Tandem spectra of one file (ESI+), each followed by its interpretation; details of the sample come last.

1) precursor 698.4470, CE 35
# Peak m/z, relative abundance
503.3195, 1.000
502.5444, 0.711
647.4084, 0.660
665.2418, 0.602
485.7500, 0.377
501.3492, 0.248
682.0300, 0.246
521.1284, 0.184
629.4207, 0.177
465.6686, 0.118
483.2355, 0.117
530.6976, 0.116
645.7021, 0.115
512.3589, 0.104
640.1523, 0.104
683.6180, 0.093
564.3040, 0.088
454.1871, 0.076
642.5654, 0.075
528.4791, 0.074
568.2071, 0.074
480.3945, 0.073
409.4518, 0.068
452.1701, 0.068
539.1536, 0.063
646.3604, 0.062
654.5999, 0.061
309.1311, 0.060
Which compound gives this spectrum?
Best ion formula, uncertain: C37H64NO11+. Some main peaks are unassigned, so the spectrum may be mixed. tR 95.7 min.

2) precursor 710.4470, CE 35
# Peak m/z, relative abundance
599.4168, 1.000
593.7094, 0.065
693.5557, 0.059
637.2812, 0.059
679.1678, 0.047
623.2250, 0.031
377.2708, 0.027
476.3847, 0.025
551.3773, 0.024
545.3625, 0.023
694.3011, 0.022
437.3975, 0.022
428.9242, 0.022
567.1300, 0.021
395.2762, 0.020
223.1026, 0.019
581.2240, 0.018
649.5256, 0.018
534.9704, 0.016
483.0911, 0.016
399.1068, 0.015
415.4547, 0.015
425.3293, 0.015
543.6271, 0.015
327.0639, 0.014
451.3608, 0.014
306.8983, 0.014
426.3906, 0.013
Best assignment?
Tentative formulas, best first: C38H64NO11+, score 0.23. tR 96.1 min.

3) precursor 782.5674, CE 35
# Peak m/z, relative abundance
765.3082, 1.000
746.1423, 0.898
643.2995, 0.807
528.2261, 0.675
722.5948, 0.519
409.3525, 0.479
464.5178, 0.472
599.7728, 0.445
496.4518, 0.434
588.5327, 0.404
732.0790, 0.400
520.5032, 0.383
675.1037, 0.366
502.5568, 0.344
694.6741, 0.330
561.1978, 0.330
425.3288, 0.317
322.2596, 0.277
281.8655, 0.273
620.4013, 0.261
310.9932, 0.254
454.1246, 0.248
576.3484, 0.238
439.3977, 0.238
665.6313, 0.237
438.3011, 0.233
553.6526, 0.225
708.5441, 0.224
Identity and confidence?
Best ion formula, uncertain: C44H81NO8P+. This scan alone may not settle the call. Some main peaks are unassigned, so the spectrum may be mixed. tR 96.2 min.

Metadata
Listed for the study as a whole: Petroselinum crispum, blank sample
Instrument: LTQ-FT (Thermo Fisher Scientific)
Run details: organism: Petroselinum crispum; treatment: greenhouse grown, 15N labeled; tissue: shoot; cultivar: Paramount
Title: LC-MS analysis of parsley
